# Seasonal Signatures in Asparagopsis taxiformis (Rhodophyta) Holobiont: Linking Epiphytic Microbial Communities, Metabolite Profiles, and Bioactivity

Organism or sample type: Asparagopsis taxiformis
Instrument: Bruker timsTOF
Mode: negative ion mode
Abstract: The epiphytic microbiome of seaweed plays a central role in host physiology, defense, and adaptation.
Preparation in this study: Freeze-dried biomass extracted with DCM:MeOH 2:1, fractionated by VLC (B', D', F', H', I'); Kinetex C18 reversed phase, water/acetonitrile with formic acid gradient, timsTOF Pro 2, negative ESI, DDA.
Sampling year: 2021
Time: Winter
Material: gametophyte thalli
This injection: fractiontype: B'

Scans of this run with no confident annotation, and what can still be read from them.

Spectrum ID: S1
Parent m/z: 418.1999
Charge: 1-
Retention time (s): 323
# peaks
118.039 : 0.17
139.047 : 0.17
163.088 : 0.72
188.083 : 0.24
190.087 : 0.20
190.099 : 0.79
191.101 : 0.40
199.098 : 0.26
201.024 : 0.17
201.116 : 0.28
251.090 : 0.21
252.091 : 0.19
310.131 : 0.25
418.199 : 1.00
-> Ion formula probably C22H24N7O2-. This scan alone may not settle the call.
Candidates for C22H25N7O2 [M-H]-, with the chance of each: Cn1cc(-c2[nH]c3cc(NC(=O)C(N)C4CCCCC4)cc4c3c2C=NNC4=O)cn1 (0.24); Cc1n[nH]c(C)c1Cc1c(C(=O)N2CCC(c3ccnc4ccnn34)CC2)noc1C (0.03); something else (0.73)

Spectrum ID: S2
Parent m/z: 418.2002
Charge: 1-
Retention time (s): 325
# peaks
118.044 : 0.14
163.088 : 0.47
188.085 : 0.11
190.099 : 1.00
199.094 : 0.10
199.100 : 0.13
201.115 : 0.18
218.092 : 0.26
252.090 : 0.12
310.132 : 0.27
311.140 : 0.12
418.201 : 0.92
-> Main product ions: 190.099 C10H12N3O-, 163.088 C9H11N2O-. Likely formula C22H25N7O2 ([M-H]-, ion C22H24N7O2-).

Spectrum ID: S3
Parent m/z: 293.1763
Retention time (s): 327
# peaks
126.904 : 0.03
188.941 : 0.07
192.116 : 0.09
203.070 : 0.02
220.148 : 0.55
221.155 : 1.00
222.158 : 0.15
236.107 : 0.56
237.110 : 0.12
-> Composition C17H25O4-; not identified further. This scan alone may not settle the call.

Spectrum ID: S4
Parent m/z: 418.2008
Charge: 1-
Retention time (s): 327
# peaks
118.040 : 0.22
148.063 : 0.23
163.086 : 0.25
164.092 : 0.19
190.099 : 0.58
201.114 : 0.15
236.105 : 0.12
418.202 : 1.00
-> Ion formula probably C22H24N7O2-. This scan alone may not settle the call.
Candidates for C22H25N7O2 [M-H]-, with the chance of each: Cn1cc(-c2[nH]c3cc(NC(=O)C(N)C4CCCCC4)cc4c3c2C=NNC4=O)cn1 (0.24); Cc1n[nH]c(C)c1Cc1c(C(=O)N2CCC(c3ccnc4ccnn34)CC2)noc1C (0.03); something else (0.73)

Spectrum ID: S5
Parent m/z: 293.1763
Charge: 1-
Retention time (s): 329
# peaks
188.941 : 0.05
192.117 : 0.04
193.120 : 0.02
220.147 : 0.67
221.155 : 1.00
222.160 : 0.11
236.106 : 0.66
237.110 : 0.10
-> Tentatively CC(C)(C)C1=CC(O)(CCC(=O)O)C=C(C(C)(C)C)C1=O or a related isomer (C17H26O4, [M-H]-).
Candidates for C17H26O4 [M-H]-, with the chance of each: CC(C)(C)C1=CC(O)(CCC(=O)O)C=C(C(C)(C)C)C1=O (0.44); 2-(3,5-ditert-butyl-4-hydroxyphenoxy)propanoic acid, CC(Oc1cc(C(C)(C)C)c(O)c(C(C)(C)C)c1)C(=O)O (0.10); something else (0.46)

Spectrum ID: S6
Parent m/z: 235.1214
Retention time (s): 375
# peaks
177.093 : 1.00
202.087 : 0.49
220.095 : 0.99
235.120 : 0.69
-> Ion formula probably C11H15N4O2-. This scan alone may not settle the call.

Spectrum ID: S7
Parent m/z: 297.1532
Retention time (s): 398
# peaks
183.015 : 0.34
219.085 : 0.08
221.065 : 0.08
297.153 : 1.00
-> Ion formula probably C16H25O3S-.

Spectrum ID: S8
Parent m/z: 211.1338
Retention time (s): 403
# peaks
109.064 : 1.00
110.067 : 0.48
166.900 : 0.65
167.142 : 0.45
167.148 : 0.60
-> Likely formula C12H20O3 ([M-H]-, ion C12H19O3-). Some main peaks are unassigned, so the spectrum may be mixed.
